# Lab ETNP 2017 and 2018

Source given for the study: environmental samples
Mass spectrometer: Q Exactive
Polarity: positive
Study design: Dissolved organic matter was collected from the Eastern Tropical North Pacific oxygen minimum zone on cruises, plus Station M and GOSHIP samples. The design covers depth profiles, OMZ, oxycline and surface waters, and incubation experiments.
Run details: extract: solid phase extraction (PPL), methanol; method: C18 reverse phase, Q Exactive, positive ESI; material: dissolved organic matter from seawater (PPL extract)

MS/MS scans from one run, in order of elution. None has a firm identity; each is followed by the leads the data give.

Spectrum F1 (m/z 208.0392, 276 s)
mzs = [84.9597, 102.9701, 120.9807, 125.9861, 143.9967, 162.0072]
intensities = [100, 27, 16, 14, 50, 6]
Reads as calcium adduct ion (CaC7H10N3O2+). Estimated probability 0.80.

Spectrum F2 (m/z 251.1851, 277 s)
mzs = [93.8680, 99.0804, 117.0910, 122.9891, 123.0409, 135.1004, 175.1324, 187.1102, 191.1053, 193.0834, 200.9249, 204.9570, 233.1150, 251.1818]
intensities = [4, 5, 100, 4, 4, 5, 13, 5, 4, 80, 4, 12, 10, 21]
Ion C12H27O5+, likely [M+H]+ of C12H26O5; structure open. A better scan would help confirm this. Estimated probability 0.93.
Candidates for C12H26O5 [M+H]+, with the chance of each: CC(O)COCC(C)OC(C)COCC(C)O (0.26) | Tetrapropylene glycol, CC(O)COC(C)COC(C)COC(C)CO (0.16) | CC(O)COC(C)COCC(C)OCC(C)O (0.15) | 1-[2-[2-(2-hydroxypropoxy)propoxy]propoxy]propan-2-ol, CC(O)COCC(C)OCC(C)OCC(C)O (0.08) | 3-[3-[3-(3-hydroxypropoxy)propoxy]propoxy]propan-1-ol, OCCCOCCCOCCCOCCCO (0.08) | not listed (0.27)
Fragment ions: 175.1324 = C9H19O3+ (loss of C3H8O2) | 117.0910 = C6H13O2+ | 99.0804 = C6H11O+

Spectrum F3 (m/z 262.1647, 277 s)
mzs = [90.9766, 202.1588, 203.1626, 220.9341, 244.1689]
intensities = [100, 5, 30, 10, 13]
Tentative composition C12H24NO5+. This ion alone may not settle the call. Some main peaks are unassigned, so the spectrum may be mixed.
